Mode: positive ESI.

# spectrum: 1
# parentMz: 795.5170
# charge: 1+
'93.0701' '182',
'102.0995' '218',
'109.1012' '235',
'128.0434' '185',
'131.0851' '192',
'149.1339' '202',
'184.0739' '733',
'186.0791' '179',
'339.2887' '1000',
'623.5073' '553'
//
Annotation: Small ions: 131.0851 C10H11+, 109.1012 C8H13+, 93.0701 C7H9+. It comes off at 7.8 min. Collision energy 30.

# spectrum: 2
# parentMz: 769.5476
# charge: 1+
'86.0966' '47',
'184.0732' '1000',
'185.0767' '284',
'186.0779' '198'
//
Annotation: Fragment formulas: 184.0732 C5H15NO4P+, 86.0966 C5H12N+. Best ion formula, uncertain: C42H78N2O8P+. Estimated probability 0.72. It comes off at 8.0 min. Collision energy 30.

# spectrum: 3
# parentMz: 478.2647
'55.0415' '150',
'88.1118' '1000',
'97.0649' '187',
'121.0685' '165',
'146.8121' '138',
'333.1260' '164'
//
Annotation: Small ions: 97.0649 C6H9O+, 88.1118 C5H14N+. Tentative formulas, best first: C22H40NO10+ (score 0.18, explains 61%). The spectrum may be mixed. It comes off at 8.0 min. Collision energy 30.

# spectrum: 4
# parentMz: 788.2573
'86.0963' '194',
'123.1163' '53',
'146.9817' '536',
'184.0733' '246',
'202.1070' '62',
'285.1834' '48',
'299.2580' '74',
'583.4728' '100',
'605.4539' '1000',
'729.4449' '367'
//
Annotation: Small ions: 123.1163 C9H15+, 86.0963 C5H12N+. The spectrum may be mixed. It comes off at 8.1 min. Collision energy 30.

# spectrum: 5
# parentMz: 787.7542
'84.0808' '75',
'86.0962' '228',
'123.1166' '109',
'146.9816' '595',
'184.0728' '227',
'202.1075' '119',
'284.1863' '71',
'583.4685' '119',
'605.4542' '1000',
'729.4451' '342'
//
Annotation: Small ions: 123.1166 C9H15+, 86.0962 C5H12N+, 84.0808 C5H10N+. The spectrum may be mixed. It comes off at 8.1 min. Collision energy 30.

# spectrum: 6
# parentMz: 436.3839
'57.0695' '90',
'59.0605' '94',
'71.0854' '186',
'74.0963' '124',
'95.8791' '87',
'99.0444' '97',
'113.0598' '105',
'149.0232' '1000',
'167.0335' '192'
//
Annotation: Small ions: 113.0598 C6H9O2+, 74.0963 C4H12N+, 71.0854 C5H11+. The spectrum may be mixed. It comes off at 8.3 min. Collision energy 30.

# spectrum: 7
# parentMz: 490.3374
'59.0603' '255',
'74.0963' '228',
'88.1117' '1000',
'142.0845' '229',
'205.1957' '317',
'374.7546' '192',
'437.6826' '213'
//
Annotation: Small ions: 88.1117 C5H14N+, 74.0963 C4H12N+, 59.0603 C2H7N2+. The spectrum may be mixed. It comes off at 8.3 min. Collision energy 30.

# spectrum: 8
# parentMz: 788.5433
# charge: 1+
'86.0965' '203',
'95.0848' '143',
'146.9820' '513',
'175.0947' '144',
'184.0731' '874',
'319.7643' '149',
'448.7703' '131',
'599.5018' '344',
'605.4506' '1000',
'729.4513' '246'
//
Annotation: Fragments: 599.5018 C39H67O4+, 184.0731 C5H15NO4P+, 95.0848 C7H11+, 86.0965 C5H12N+. Best ion formula, uncertain: C42H79NO10P+. It comes off at 8.3 min. Collision energy 30.

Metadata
Sample origin: Caenorhabditis elegans
Instrument: Thermo Orbitrap ID-X Tribrid
Method: positive mode lipidomics, C18
Time: day 1 adult
Medium: NGM plates with OP50, 51 mM NaCl
Material: whole worms (day 1 adults)
Genotype: osm-8(dr170) mutant
Sample: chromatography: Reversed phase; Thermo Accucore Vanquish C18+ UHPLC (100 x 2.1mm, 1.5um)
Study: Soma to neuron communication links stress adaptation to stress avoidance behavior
